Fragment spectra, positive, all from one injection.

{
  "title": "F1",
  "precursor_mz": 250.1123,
  "msms": [[86.006, 0.03], [109.107, 0.03], [134.047, 0.18, "C5H4N5+"], [165.020, 0.05], [172.928, 0.04], [182.049, 0.92, "C6H8N5S+ (loss of C5H8)"], [183.044, 0.04], [184.045, 0.06], [194.048, 0.14], [250.113, 1.00, "C11H16N5S+ (precursor)"]]
}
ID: Likely formula C11H15N5S ([M+H]+, ion C11H16N5S+). A better scan would help confirm this. tR 244 s.
Chance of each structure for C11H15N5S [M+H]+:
N-(3-methylbut-2-enyl)-2-methylsulfanyl-7H-purin-6-amine, CSc1nc(NCC=C(C)C)c2[nH]cnc2n1 (17%)
not listed (83%)

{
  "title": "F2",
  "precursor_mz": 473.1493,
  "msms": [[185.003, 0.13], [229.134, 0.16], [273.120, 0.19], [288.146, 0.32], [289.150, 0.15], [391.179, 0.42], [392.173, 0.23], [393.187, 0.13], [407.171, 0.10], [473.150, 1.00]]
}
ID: Unknown. tR 243 s.

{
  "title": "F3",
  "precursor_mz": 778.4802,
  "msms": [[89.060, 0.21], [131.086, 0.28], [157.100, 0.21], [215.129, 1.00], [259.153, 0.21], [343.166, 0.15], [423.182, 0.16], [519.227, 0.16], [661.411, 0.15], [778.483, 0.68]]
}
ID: Composition C35H72NO17+; not identified further. A better scan would help confirm this. tR 244 s.

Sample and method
Source: Homo sapiens
Mass spectrometer: maXis
Preparation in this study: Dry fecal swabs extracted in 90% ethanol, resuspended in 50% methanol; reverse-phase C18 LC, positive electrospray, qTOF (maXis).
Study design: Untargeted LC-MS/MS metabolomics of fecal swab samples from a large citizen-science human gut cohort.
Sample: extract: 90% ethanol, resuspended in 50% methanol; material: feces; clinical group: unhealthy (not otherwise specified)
Title: AmericanGut3K dataset
Keywords: Fecal
